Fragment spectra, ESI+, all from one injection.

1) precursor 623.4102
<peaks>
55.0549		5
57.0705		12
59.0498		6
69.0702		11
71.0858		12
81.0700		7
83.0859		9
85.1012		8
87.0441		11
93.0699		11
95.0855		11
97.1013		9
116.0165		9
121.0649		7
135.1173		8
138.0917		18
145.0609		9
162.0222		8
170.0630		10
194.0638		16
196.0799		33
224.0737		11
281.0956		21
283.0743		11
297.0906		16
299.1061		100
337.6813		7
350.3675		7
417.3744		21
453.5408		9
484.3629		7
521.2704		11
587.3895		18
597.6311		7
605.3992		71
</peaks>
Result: Precursor loses H2O to 605.3992, 2 H2O to 587.3895. By mass alone: 145.0609 C5H9N2O3+, 138.0917 C8H12NO+, 135.1173 C10H15+, 121.0649 C8H9O+, 97.1013 C7H13+, 95.0855 C7H11+, 93.0699 C7H9+, 87.0441 C4H7O2+, 85.1012 C6H13+, 83.0859 C6H11+, 81.0700 C6H9+, 71.0858 C5H11+, 69.0702 C5H9+, 59.0498 C3H7O+, 57.0705 C4H9+, 55.0549 C4H7+. Tentative formulas, best first: C34H59N2O6S+ (score 0.09, explains 89%). Retention time: 6.8 min.

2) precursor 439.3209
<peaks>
69.0703		24 = C5H9+
81.0702		57 = C6H9+
83.0858		33 = C6H11+
93.0700		39 = C7H9+
95.0858		50 = C7H11+
97.1015		33 = C7H13+
99.0441		32 = C5H7O2+
105.0338		46 = C7H5O+
105.0702		16 = C8H9+
107.0857		47 = C8H11+
109.1015		61 = C8H13+
119.0858		26 = C9H11+
121.1014		27 = C9H13+
123.1169		25 = C9H15+
125.0963		37 = C8H13O+
135.1170		20 = C10H15+
137.0965		16 = C9H13O+
141.0548		17 = C7H9O3+
145.1016		16 = C11H13+
147.1169		19 = C11H15+
149.0602		28 = C9H9O2+
149.1328		28 = C11H17+
152.9954		26
155.0708		25 = C8H11O3+
159.1177		16 = C12H15+
161.1337		16 = C12H17+
165.0916		100 = C10H13O2+
180.9900		43
189.1121		20
201.1644		20 = C15H21+
203.1074		34 = C13H15O2+
203.1795		21 = C15H23+
205.1229		30 = C13H17O2+
207.0418		20
217.1235		55 = C14H17O2+
439.3147		17
</peaks>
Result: Ion formula probably C29H43O3+. Likely class: Prenol lipids. (p = 0.77). Retention time: 5.3 min.

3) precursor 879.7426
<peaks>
51.0496		3
57.0705		4 = C4H9+
67.0548		6 = C5H7+
81.0700		12 = C6H9+
95.0857		9 = C7H11+
107.9643		5
109.1014		7 = C8H13+
156.1761		5
451.3557		100 = C29H48NaO2+
452.3513		5
469.3651		11 = C29H50NaO3+
492.3819		6
833.0923		6
</peaks>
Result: Ion formula probably C55H100NaO6+. The call may need more than this one scan. (p = 0.79). Retention time: 7.5 min.

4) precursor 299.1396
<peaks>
57.0705		5 = C4H9+
71.0496		19 = C4H7O+
71.0859		3 = C5H11+
81.0702		5 = C6H9+
83.0858		3 = C6H11+
85.1018		2 = C6H13+
95.0858		4 = C7H11+
97.0650		5 = C6H9O+
97.1010		3 = C7H13+
107.0494		2 = C7H7O+
107.0856		3 = C8H11+
109.0284		2 = C6H5O2+
109.1017		3 = C8H13+
125.0600		3 = C7H9O2+
125.0966		14 = C8H13O+
127.0394		2 = C6H7O3+
133.0654		2 = C9H9O+
151.0757		14 = C9H11O2+
161.0607		2 = C10H9O2+
169.0497		4
179.0711		13 = C10H11O3+
197.0808		8
207.0657		3
211.1238		3 = C14H15N2+ loss of C3H4O3
212.1311		4 = C14H16N2+•
225.0761		18
225.1026		6 = C14H13N2O+ loss of C3H6O2
226.1102		2
239.1187		4 = C15H15N2O+ loss of C2H4O2
240.1267		3
254.1180		3 = C16H16NO2+ loss of CH3NO
257.1288		3 = C15H17N2O2+ loss of C2H2O
271.1451		27 = C16H19N2O2+ loss of CO
271.1731		2
284.1156		5 = C16H16N2O3+•
299.1397		100 = C17H19N2O3+ (precursor)
</peaks>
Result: Ion formula probably C17H19N2O3+. The call may need more than this one scan. (p = 0.73). Retention time: 6.2 min.

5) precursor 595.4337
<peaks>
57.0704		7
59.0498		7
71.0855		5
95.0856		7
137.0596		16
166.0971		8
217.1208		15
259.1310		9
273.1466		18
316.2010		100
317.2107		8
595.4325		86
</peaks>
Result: By mass alone: 95.0856 C7H11+, 71.0855 C5H11+, 59.0498 C3H7O+, 57.0704 C4H9+. Tentative formulas, best first: C36H60NaO5+ (score 0.18, explains 100%). Retention time: 7.0 min.

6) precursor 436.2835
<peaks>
52.9016		20
66.9248		22
69.0704		100 = C5H9+
74.9534		20
81.0703		69 = C6H9+
83.0857		25 = C6H11+
85.0287		73 = C4H5O2+
85.1013		25 = C6H13+
95.0856		50 = C7H11+
109.1014		45 = C8H13+
133.1019		30 = C10H13+
151.1487		25 = C11H19+
155.0104		99 = C5H8KO3+
197.9290		26
275.3069		30
282.2803		52 = C18H36NO+
300.2158		28
</peaks>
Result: Probably CAR 16:1, C23H43NO4, as [M+K]+. Another ion of the same compound would help confirm this. (p = 0.74). Retention time: 5.3 min.

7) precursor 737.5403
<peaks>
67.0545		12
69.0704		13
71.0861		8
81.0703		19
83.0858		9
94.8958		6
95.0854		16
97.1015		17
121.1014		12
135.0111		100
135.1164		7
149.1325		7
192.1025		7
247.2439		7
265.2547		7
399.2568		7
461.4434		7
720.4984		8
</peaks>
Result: By mass alone: 149.1325 C11H17+, 121.1014 C9H13+, 97.1015 C7H13+, 95.0854 C7H11+, 83.0858 C6H11+, 81.0703 C6H9+, 71.0861 C5H11+, 69.0704 C5H9+, 67.0545 C5H7+. Retention time: 6.5 min.

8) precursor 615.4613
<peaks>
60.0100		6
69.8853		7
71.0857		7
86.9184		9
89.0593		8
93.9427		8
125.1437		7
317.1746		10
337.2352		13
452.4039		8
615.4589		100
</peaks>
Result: Ion formula probably C36H64NaO6+. This scan alone may not settle the call. Retention time: 6.9 min.

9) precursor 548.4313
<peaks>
55.0555		3
56.0302		3
57.0275		2
57.0706		9 = C4H9+
69.0703		9 = C5H9+
71.0857		8 = C5H11+
83.0860		9 = C6H11+
97.1015		9 = C7H13+
111.1170		9 = C8H15+
149.0957		18 = C10H13O+
153.0911		11 = C9H13O2+
165.0913		100 = C10H13O2+
199.1691		5 = C12H23O2+
214.9571		4
265.1073		93 = C14H17O5+
313.6680		3
355.8941		4
420.7358		4
431.3879		19 = C29H51O2+
513.3939		6 = C33H53O4+ loss of H2O + NH3
531.4061		12 = C33H55O5+ loss of NH3
532.7892		3
</peaks>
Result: [M+NH4]+ of C33H54O5; probably vitamin e succinate, Cc1c(C)c2c(c(C)c1OC(=O)CCC(=O)O)CCC(C)(CCCC(C)CCCC(C)CCCC(C)C)O2 or a near isomer. (p = 0.72). Retention time: 7.8 min.
Chance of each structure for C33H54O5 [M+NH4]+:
  0.72 vitamin e succinate, Cc1c(C)c2c(c(C)c1OC(=O)CCC(=O)O)CCC(C)(CCCC(C)CCCC(C)CCCC(C)C)O2
  0.09 Cc1c(C)c(OC(=O)CCC(=O)O)c(C)c2c1CCC(C)(CCCC(C)CCCC(C)CCCC(C)C)O2
  0.06 COC(=O)CC(=O)Oc1c(C)c(C)c2c(c1C)CCC(C)(CCCC(C)CCCC(C)CCCC(C)C)O2
  0.06 CC(=O)OCC(=O)Oc1c(C)c(C)c2c(c1C)CCC(C)(CCCC(C)CCCC(C)CCCC(C)C)O2
  0.03 C=CC(O)OC(=O)Oc1c(C)c(C)c2c(c1C)CCC(C)(CCCC(C)CCCC(C)CCCC(C)C)O2
  0.04 something else

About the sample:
Sample origin: Homo sapiens
Mass spectrometer: Q Exactive
Sample metadata: clinical group: Staphylococcus aureus device infection; time: day 5; method: C18 reverse phase, positive ESI, Q Exactive; treatment: bacteriophage therapy with antibiotics; material: feces swab; extract: ethanol-water (9:1)
Study: Bacteriophage
MassIVE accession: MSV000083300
